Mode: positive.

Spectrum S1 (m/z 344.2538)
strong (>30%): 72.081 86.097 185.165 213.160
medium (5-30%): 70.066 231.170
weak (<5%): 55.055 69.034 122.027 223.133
Tentatively Val-Leu-Ile, CCC(C)C(NC(=O)C(CC(C)C)NC(=O)C(N)C(C)C)C(=O)O or a related isomer (C17H33N3O4, [M+H]+). (p = 0.52). CE 27.5.
Peaks: 55.055 C4H7+; 69.034 C4H5O+; 70.066 C4H8N+; 72.081 C4H10N+; 86.097 C5H12N+; 185.165 C10H21N2O+; 213.160 C11H21N2O2+; 231.170 C11H23N2O3+
Candidates for C17H33N3O4 [M+H]+, with the chance of each: Val-Ile-Ile, CCC(C)C(NC(=O)C(NC(=O)C(N)C(C)C)C(C)CC)C(=O)O (0.06); Val-Ile-Leu, CCC(C)C(NC(=O)C(N)C(C)C)C(=O)NC(CC(C)C)C(=O)O (0.04); Val-Leu-Ile, CCC(C)C(NC(=O)C(CC(C)C)NC(=O)C(N)C(C)C)C(=O)O (0.03); something else (0.87)

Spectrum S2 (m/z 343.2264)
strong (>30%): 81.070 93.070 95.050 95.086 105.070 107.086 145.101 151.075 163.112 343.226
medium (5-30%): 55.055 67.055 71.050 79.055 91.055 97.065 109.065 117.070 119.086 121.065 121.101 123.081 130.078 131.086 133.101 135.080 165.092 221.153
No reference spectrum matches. Formula: undetermined. By mass alone: 145.101 C11H13+, 133.101 C10H13+, 131.086 C10H11+, 121.101 C9H13+, 121.065 C8H9O+, 119.086 C9H11+, 117.070 C9H9+, 109.065 C7H9O+, 107.086 C8H11+, 105.070 C8H9+, 97.065 C6H9O+, 95.086 C7H11+, 95.050 C6H7O+, 93.070 C7H9+, 91.055 C7H7+, 81.070 C6H9+, 79.055 C6H7+, 71.050 C4H7O+, 67.055 C5H7+, 55.055 C4H7+. Commonly read as 91.055 (benzyl or tropylium), though other structures fit. CE 27.5.

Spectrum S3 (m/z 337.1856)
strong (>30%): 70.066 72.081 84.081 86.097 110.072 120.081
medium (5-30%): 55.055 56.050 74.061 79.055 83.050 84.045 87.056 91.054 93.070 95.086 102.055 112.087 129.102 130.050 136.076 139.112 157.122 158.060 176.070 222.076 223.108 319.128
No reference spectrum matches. Formula: undetermined. Neutral losses: C6H12O6 to 157.122. By mass alone: 130.050 C5H8NO3+, 120.081 C8H10N+, 112.087 C5H10N3+, 102.055 C4H8NO2+, 95.086 C7H11+, 93.070 C7H9+, 91.054 C7H7+, 87.056 C3H7N2O+, 86.097 C5H12N+, 84.081 C5H10N+, 84.045 C4H6NO+, 83.050 C5H7O+, 79.055 C6H7+, 74.061 C3H8NO+, 72.081 C4H10N+, 70.066 C4H8N+, 56.050 C3H6N+, 55.055 C4H7+. Commonly read as 120.081 (phenylalanine immonium), 86.097 (leucine or isoleucine immonium), 84.081 (lysine or pipecolate immonium), though other structures fit. CE 27.5.

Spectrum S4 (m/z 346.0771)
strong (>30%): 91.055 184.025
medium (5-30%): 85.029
Likely OCC1OC(SC(=S)NCc2ccccc2)C(O)C(O)C1O (C14H19NO5S2, [M+H]+). (p = 0.74). CE 27.5.
Peaks: 85.029 C4H5O2+; 91.055 C7H7+ benzyl/tropylium
Candidates for C14H19NO5S2 [M+H]+, with the chance of each: OCC1OC(SC(=S)NCc2ccccc2)C(O)C(O)C1O (0.74); something else (0.26)

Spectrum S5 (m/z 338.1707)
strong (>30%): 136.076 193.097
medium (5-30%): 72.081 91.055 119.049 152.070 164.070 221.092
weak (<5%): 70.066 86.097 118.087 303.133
Tentatively Gly-Tyr-Val, CC(C)C(NC(=O)C(Cc1ccc(O)cc1)NC(=O)CN)C(=O)O or a related isomer (C16H23N3O5, [M+H]+). (p = 0.52). CE 27.5.
Peaks: 70.066 C4H8N+; 72.081 C4H10N+; 86.097 C5H12N+; 91.055 C7H7+; 118.087 C5H12NO2+; 119.049 C8H7O+; 136.076 C8H10NO+; 152.070 C8H10NO2+; 164.070 C9H10NO2+; 193.097 C10H13N2O2+; 221.092 C11H13N2O3+; 303.133 C16H19N2O4+
Candidates for C16H23N3O5 [M+H]+, with the chance of each: Gly-Tyr-Val, CC(C)C(NC(=O)C(Cc1ccc(O)cc1)NC(=O)CN)C(=O)O (0.43); Tyr-Gly-Val, CC(C)C(NC(=O)CNC(=O)C(N)Cc1ccc(O)cc1)C(=O)O (0.03); something else (0.54)

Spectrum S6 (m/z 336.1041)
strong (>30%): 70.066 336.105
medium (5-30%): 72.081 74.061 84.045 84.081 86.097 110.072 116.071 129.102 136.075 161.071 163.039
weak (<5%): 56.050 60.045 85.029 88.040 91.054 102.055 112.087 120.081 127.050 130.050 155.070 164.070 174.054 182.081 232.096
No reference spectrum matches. Formula candidates: C11H18N3O9+ (score 0.26, explains 97%); C12H22N3O4S2+ (score 0.21, explains 100%). By mass alone: 130.050 C5H8NO3+, 127.050 C5H7N2O2+, 120.081 C8H10N+, 116.071 C5H10NO2+, 112.087 C5H10N3+, 110.072 C5H8N3+, 102.055 C4H8NO2+, 91.054 C7H7+, 88.040 C3H6NO2+, 86.097 C5H12N+, 85.029 C4H5O2+, 84.081 C5H10N+, 84.045 C4H6NO+, 74.061 C3H8NO+, 72.081 C4H10N+, 70.066 C4H8N+, 60.045 C2H6NO+, 56.050 C3H6N+. Commonly read as 110.072 (histidine immonium), 86.097 (leucine or isoleucine immonium), 84.081 (lysine or pipecolate immonium), though other structures fit. CE 27.5.

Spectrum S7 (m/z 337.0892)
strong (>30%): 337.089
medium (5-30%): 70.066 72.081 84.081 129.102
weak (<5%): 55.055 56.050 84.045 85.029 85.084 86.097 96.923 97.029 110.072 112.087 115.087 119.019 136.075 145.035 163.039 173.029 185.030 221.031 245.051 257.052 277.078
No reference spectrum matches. Formula: undetermined. By mass alone: 129.102 C6H13N2O+, 115.087 C5H11N2O+, 112.087 C5H10N3+, 97.029 C5H5O2+, 86.097 C5H12N+, 85.029 C4H5O2+, 84.081 C5H10N+, 84.045 C4H6NO+, 72.081 C4H10N+, 70.066 C4H8N+, 56.050 C3H6N+, 55.055 C4H7+. Commonly read as 86.097 (leucine or isoleucine immonium), 84.081 (lysine or pipecolate immonium), 84.045 (glutamate or glutamine fragment), though other structures fit. CE 27.5.

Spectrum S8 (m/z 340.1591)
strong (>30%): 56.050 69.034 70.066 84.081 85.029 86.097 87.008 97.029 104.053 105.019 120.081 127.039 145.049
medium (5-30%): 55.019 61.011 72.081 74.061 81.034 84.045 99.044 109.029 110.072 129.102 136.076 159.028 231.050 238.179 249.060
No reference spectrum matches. Formula candidates: C13H26NO9+ (score 0.55, explains 84%). If C13H26NO9+: fragment formulas: 159.028 C6H7O5+, 145.049 C6H9O4+, 127.039 C6H7O3+, 109.029 C6H5O2+, 105.019 C3H5O4+, 99.044 C5H7O2+, 97.029 C5H5O2+, 87.008 C3H3O3+, 85.029 C4H5O2+, 81.034 C5H5O+, 69.034 C4H5O+, 55.019 C3H3O+. CE 27.5.

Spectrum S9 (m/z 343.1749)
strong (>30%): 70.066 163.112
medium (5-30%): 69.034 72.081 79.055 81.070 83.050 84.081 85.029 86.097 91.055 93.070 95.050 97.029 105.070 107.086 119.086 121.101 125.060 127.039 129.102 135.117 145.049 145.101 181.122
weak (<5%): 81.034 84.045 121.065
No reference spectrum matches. Formula: undetermined. Neutral losses: C6H10O5 to 181.122, C6H12O6 to 163.112. By mass alone: 145.101 C11H13+, 135.117 C10H15+, 121.101 C9H13+, 119.086 C9H11+, 107.086 C8H11+, 105.070 C8H9+, 97.029 C5H5O2+, 95.050 C6H7O+, 93.070 C7H9+, 91.055 C7H7+, 86.097 C5H12N+, 85.029 C4H5O2+, 84.081 C5H10N+, 83.050 C5H7O+, 81.070 C6H9+, 79.055 C6H7+, 72.081 C4H10N+, 70.066 C4H8N+, 69.034 C4H5O+. Commonly read as 86.097 (leucine or isoleucine immonium), 70.066 (proline immonium), though other structures fit. CE 27.5.

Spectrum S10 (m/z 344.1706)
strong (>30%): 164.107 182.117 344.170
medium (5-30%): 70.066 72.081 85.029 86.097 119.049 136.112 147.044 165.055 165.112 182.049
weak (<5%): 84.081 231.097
Likely formula C16H25NO7 ([M+H]+, ion C16H26NO7+). (p = 0.85). CE 27.5.
Peaks: 70.066 C4H8N+; 72.081 C4H10N+; 84.081 C5H10N+; 85.029 C4H5O2+; 86.097 C5H12N+; 119.049 C8H7O+; 136.112 C9H14N+; 147.044 C9H7O2+; 164.107 C10H14NO+; 165.055 C9H9O3+; 182.117 C10H16NO2+; 344.170 precursor

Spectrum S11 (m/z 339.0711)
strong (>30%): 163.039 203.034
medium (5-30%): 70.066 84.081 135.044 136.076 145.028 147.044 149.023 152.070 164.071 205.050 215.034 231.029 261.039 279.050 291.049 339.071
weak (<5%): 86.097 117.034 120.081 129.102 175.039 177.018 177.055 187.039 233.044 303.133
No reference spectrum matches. Formula: undetermined. Neutral losses: C2H4O2 to 279.050, C6H8O6 to 163.039. By mass alone: 84.081 C5H10N+, 70.066 C4H8N+. CE 27.5.

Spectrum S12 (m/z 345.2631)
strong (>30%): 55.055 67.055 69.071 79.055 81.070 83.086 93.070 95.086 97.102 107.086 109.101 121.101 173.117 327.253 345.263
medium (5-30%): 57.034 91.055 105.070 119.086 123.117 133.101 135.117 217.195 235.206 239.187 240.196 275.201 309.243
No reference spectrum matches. Formula: undetermined. Neutral losses: H2O to 327.253, 2 H2O to 309.243. By mass alone: 135.117 C10H15+, 133.101 C10H13+, 123.117 C9H15+, 121.101 C9H13+, 119.086 C9H11+, 109.101 C8H13+, 107.086 C8H11+, 105.070 C8H9+, 97.102 C7H13+, 95.086 C7H11+, 93.070 C7H9+, 91.055 C7H7+, 83.086 C6H11+, 81.070 C6H9+, 79.055 C6H7+, 69.071 C5H9+, 67.055 C5H7+, 57.034 C3H5O+, 55.055 C4H7+. Commonly read as 91.055 (benzyl or tropylium), though other structures fit. CE 27.5.

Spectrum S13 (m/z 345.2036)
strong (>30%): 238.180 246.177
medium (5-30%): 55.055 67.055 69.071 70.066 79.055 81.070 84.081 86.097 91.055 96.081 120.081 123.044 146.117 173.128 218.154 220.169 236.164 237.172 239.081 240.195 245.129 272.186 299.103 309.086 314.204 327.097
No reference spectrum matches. Formula: undetermined. By mass alone: 120.081 C8H10N+, 96.081 C6H10N+, 91.055 C7H7+, 86.097 C5H12N+, 84.081 C5H10N+, 81.070 C6H9+, 79.055 C6H7+, 70.066 C4H8N+, 69.071 C5H9+, 67.055 C5H7+, 55.055 C4H7+. Commonly read as 86.097 (leucine or isoleucine immonium), 70.066 (proline immonium), though other structures fit. CE 27.5.

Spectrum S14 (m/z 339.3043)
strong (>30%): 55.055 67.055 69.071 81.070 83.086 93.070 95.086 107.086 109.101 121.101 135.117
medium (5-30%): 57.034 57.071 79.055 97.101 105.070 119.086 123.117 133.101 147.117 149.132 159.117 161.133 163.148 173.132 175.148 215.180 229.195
Best ion formula, uncertain: C25H39+. (p = 0.58). CE 27.5.
Peaks: 55.055 C4H7+; 57.071 C4H9+; 67.055 C5H7+; 69.071 C5H9+; 79.055 C6H7+; 81.070 C6H9+; 83.086 C6H11+; 93.070 C7H9+; 95.086 C7H11+; 97.101 C7H13+; 105.070 C8H9+; 107.086 C8H11+; 109.101 C8H13+; 119.086 C9H11+; 121.101 C9H13+; 123.117 C9H15+; 133.101 C10H13+; 135.117 C10H15+; 147.117 C11H15+; 149.132 C11H17+; 159.117 C12H15+; 161.133 C12H17+; 163.148 C12H19+; 173.132 C13H17+; 175.148 C13H19+; 215.180 C16H23+; 229.195 C17H25+
Candidates for C25H42O2 [M+H-2H2O]+, with the chance of each: CC(=CCCC(C)C1CCC2(C)CC3(O)C(C)CCC3C(C)=CCC12)CO (0.11); CC(=CCCC(C)C1(O)CCC(C)=CCC=C(C)CCC=C(C)CC1)CO (0.04); something else (0.85)

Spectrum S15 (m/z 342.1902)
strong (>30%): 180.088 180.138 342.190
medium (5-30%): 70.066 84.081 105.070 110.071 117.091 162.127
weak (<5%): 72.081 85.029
Best ion formula, uncertain: C17H28NO6+. (p = 0.57). CE 27.5.
Peaks: 70.066 C4H8N+; 72.081 C4H10N+; 84.081 C5H10N+; 85.029 C4H5O2+; 105.070 C8H9+; 117.091 C6H13O2+; 162.127 C11H16N+; 180.088 C6H14NO5+; 180.138 C11H18NO+; 342.190 precursor

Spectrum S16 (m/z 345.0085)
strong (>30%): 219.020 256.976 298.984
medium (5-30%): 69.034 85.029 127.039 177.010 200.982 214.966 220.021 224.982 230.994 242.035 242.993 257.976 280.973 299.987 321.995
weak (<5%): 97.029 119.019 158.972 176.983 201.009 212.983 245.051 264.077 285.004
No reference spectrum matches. Formula: undetermined. By mass alone: 85.029 C4H5O2+, 69.034 C4H5O+. CE 27.5.

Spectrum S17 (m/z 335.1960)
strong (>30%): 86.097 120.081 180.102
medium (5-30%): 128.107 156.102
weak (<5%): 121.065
Tentatively COC(=O)C(Cc1ccccc1)NC(=O)C(CC(C)C)NC(C)=O or a related isomer (C18H26N2O4, [M+H]+). (p = 0.63). CE 27.5.
Peaks: 86.097 C5H12N+; 120.081 C8H10N+; 121.065 C8H9O+; 128.107 C7H14NO+; 156.102 C8H14NO2+; 180.102 C10H14NO2+
Candidates for C18H26N2O4 [M+H]+, with the chance of each: COC(=O)C(Cc1ccccc1)NC(=O)C(CC(C)C)NC(C)=O (0.63); something else (0.37)

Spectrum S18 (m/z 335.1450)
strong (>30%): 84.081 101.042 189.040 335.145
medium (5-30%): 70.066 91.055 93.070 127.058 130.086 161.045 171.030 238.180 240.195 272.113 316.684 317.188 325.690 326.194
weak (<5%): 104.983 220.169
Tentatively Lipoyllysine, NC(CCCCNC(=O)CCCCC1CCSS1)C(=O)O (C14H26N2O3S2, [M+H]+). (p = 0.70). CE 27.5.
Peaks: 70.066 C4H8N+; 84.081 C5H10N+; 91.055 C7H7+; 93.070 C7H9+; 101.042 C5H9S+; 104.983 C3H5S2+; 127.058 C7H11S+; 130.086 C6H12NO2+; 161.045 C7H13S2+; 171.030 C8H11S2+; 189.040 C8H13OS2+; 220.169 C14H22NO+; 238.180 C14H24NO2+; 240.195 C14H26NO2+; 272.113 C13H22NOS2+; 335.145 precursor
Candidates for C14H26N2O3S2 [M+H]+, with the chance of each: Lipoyllysine, NC(CCCCNC(=O)CCCCC1CCSS1)C(=O)O (0.70); 6-amino-2-[5-(dithiolan-3-yl)pentanoylamino]hexanoic acid, NCCCCC(NC(=O)CCCCC1CCSS1)C(=O)O (0.04); something else (0.26)

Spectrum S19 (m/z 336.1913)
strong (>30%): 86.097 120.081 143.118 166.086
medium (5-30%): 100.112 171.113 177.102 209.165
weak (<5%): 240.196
Tentatively Gly-Leu-Phe, CC(C)CC(NC(=O)CN)C(=O)NC(Cc1ccccc1)C(=O)O or a related isomer (C17H25N3O4, [M+H]+). (p = 0.51). CE 27.5.
Peaks: 86.097 C5H12N+; 100.112 C6H14N+; 120.081 C8H10N+; 143.118 C7H15N2O+; 166.086 C9H12NO2+; 171.113 C8H15N2O2+; 177.102 C10H13N2O+; 209.165 C12H21N2O+; 240.196 C14H26NO2+
Candidates for C17H25N3O4 [M+H]+, with the chance of each: Gly-Leu-Phe, CC(C)CC(NC(=O)CN)C(=O)NC(Cc1ccccc1)C(=O)O (0.29); Gly-Phe-Leu, CC(C)CC(NC(=O)C(Cc1ccccc1)NC(=O)CN)C(=O)O (0.05); Gly-Phe-Ile, CCC(C)C(NC(=O)C(Cc1ccccc1)NC(=O)CN)C(=O)O (0.05); Gly-Ile-Phe, CCC(C)C(NC(=O)CN)C(=O)NC(Cc1ccccc1)C(=O)O (0.05); something else (0.56)

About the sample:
Species named by the depositors: Carica papaya
Mass spectrometer: Q Exactive
Project: Reference metabolome of Carica papaya, several tissues, redundant spectra removed
